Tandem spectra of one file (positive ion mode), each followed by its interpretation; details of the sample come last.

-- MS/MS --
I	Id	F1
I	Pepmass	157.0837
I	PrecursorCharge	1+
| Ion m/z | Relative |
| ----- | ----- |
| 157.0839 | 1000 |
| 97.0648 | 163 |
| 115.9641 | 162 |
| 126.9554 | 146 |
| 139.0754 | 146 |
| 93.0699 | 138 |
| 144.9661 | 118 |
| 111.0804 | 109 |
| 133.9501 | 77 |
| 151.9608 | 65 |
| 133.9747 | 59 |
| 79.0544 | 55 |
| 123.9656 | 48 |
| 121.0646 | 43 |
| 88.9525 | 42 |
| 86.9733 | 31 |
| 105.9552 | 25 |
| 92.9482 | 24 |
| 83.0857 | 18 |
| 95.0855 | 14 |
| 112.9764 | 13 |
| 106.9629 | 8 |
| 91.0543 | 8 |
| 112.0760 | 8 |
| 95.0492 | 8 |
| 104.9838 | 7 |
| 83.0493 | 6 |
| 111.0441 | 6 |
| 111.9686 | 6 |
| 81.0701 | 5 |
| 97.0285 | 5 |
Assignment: Composition C6H14NaO3+; not identified further. This ion alone may not settle the call. Retention 5.9 min.

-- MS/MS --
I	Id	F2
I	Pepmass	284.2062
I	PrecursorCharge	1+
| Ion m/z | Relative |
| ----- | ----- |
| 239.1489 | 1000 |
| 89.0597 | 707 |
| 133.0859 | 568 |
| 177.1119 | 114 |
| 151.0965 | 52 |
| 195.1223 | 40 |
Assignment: [M+NH4]+ of C12H26O6; best candidate, uncertain: 3,6,9,12,15-Pentaoxaheptadecan-1-ol, CCOCCOCCOCCOCCOCCO. Retention 5.9 min.
Chance of each structure for C12H26O6 [M+NH4]+: 3,6,9,12,15-Pentaoxaheptadecan-1-ol, CCOCCOCCOCCOCCOCCO: 55% | something else: 45%
Assigned peaks: 239.1489 C10H23O6+ loss of C2H7N | 151.0965 C6H15O4+ | 133.0859 C6H13O3+ | 89.0597 C4H9O2+

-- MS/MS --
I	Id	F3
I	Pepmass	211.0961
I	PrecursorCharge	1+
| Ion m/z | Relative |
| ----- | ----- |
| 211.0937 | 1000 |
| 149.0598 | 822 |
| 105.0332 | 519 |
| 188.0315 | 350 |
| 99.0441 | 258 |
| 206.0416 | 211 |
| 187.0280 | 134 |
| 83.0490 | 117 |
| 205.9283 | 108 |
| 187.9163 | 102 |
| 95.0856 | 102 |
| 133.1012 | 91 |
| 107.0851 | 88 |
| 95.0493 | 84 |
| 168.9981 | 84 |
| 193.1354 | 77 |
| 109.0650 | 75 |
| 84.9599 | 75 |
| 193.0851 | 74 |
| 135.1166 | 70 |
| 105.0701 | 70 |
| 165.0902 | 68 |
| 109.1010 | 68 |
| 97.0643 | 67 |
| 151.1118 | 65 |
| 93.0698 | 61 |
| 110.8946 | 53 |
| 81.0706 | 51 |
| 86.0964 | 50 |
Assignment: Fragments with one fitting formula: 135.1166 C10H15+, 133.1012 C10H13+, 109.1010 C8H13+, 109.0650 C7H9O+, 107.0851 C8H11+, 105.0701 C8H9+, 95.0856 C7H11+, 93.0698 C7H9+, 81.0706 C6H9+. Formula: undetermined. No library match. Retention 6.0 min.

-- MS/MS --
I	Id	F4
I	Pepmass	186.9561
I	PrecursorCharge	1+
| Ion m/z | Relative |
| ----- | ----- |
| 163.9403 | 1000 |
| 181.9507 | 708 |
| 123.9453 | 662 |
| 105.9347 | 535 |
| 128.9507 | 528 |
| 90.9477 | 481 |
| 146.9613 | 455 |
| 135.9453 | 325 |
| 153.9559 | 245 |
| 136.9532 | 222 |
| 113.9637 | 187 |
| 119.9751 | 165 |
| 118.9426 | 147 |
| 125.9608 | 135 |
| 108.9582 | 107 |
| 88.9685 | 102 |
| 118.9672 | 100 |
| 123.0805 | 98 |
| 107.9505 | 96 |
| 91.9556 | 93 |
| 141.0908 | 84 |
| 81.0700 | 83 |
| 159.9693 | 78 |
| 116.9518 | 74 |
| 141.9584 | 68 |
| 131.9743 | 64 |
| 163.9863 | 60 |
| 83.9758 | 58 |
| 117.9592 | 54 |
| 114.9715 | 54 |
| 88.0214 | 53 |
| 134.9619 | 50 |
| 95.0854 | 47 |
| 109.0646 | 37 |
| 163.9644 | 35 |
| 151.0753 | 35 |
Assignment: Likely inorganic or metal-containing ion. Retention 5.7 min.

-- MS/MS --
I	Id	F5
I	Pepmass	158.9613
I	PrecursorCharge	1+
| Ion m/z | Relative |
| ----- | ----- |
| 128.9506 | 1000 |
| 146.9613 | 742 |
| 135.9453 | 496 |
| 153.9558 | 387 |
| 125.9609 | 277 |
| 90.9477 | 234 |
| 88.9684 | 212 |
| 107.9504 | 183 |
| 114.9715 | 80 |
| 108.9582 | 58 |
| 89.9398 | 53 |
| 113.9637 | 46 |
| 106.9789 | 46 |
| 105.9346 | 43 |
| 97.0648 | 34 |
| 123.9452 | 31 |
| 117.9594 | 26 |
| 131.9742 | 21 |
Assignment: Likely inorganic or metal-containing ion. Retention 5.7 min.

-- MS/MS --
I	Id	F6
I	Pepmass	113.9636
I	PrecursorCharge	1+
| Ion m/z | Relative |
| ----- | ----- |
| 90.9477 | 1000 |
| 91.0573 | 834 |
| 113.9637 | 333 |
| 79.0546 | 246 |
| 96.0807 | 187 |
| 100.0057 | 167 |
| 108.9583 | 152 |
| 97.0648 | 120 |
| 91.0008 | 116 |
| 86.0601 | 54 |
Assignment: Formula: undetermined. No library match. Retention 5.7 min.

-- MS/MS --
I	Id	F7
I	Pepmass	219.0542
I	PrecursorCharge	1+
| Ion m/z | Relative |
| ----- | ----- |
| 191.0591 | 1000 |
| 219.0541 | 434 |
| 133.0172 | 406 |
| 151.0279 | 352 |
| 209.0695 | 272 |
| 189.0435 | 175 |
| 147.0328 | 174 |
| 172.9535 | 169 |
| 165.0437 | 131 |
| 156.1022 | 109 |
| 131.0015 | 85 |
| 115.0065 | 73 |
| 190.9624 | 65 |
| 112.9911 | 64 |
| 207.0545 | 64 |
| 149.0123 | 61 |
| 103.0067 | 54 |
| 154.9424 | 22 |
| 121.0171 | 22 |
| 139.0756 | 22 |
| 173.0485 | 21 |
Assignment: Likely calcium adduct ion: CaC7H15O5+. Retention 5.7 min.

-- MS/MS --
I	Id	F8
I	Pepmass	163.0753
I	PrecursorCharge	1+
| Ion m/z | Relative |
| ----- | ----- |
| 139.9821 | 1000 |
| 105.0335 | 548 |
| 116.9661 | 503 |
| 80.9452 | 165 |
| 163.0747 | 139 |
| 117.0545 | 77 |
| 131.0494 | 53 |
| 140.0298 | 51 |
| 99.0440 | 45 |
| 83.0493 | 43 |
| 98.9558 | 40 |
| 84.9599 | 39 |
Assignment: Composition C10H11O2+; not identified further. A better scan would help confirm this. Some main peaks are unassigned, so the spectrum may be mixed. Retention 6.0 min.

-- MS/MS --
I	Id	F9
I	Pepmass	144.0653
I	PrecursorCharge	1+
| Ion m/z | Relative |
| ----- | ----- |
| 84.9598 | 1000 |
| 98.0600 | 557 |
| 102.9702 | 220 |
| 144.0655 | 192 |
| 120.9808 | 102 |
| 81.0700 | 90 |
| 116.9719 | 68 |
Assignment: Composition C6H10NO3+; not identified further. A better scan would help confirm this. Some main peaks are unassigned, so the spectrum may be mixed. Retention 5.6 min.

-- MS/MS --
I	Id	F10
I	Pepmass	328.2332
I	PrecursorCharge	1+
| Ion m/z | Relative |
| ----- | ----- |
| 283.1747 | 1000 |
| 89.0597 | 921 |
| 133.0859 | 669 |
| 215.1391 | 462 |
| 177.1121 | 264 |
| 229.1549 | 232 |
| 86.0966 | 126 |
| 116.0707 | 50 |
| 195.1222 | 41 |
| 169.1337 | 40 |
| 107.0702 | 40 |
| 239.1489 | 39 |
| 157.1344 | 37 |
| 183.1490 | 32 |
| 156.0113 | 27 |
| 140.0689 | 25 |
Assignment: [M+NH4]+ of C14H30O7; best candidate, uncertain: CCOCCOCCOCCOCCOCCOCCO. Likely class: Organooxygen compounds. Retention 6.0 min.
Chance of each structure for C14H30O7 [M+NH4]+: CCOCCOCCOCCOCCOCCOCCO: 60% | something else: 40%
Assigned peaks: 283.1747 C12H27O7+ loss of C2H7N | 195.1222 C8H19O5+ | 177.1121 C8H17O4+ | 133.0859 C6H13O3+ | 89.0597 C4H9O2+

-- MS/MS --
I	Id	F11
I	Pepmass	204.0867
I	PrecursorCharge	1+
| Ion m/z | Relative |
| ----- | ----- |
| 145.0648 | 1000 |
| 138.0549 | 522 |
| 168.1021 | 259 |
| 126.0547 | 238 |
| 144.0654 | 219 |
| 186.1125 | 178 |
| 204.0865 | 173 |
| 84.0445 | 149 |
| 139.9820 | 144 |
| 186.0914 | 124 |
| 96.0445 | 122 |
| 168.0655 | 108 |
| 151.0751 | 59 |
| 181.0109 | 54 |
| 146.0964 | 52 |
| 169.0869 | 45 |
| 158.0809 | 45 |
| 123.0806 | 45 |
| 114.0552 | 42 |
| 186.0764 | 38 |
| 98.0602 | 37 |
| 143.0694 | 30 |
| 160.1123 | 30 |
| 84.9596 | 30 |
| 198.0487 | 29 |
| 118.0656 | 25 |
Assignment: Composition C8H14NO5+; not identified further. Retention 5.8 min.

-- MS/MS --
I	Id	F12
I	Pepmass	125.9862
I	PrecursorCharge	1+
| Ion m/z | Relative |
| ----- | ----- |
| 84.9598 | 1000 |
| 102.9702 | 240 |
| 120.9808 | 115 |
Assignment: Likely calcium adduct ion: CaC3H4NO2+. Retention 5.7 min.

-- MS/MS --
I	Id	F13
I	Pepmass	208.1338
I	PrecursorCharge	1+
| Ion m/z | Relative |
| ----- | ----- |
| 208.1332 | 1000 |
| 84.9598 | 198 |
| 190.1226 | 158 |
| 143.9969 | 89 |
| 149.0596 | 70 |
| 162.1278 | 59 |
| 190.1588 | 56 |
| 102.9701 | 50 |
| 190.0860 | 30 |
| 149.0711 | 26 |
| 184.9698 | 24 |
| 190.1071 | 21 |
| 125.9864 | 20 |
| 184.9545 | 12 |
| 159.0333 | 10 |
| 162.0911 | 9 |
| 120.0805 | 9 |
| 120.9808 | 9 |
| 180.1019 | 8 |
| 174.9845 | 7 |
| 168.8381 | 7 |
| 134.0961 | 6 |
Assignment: Ion formula probably C12H18NO2+. The call may need more than this one scan. Retention 5.8 min.

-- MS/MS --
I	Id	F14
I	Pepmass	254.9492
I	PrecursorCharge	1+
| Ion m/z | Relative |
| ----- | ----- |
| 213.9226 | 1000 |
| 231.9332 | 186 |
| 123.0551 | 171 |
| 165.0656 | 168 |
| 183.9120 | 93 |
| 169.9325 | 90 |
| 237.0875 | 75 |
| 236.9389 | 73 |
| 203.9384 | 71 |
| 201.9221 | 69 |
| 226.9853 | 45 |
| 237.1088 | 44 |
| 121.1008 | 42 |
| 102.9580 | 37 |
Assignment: Likely inorganic or metal-containing ion. Retention 5.9 min.

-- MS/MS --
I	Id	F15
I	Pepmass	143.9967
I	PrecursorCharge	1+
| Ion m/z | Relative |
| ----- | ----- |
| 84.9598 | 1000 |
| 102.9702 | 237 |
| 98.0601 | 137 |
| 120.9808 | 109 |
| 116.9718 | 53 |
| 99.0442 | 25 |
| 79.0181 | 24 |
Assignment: Likely calcium adduct ion: CaC3H6NO3+. Retention 5.9 min.

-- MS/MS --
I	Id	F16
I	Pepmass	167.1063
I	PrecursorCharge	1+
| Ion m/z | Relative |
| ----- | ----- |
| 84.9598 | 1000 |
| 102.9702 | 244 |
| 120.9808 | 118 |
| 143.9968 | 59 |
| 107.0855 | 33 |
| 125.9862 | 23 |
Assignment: Ion formula probably C10H15O2+. Some main peaks are unassigned, so the spectrum may be mixed. Retention 5.7 min.
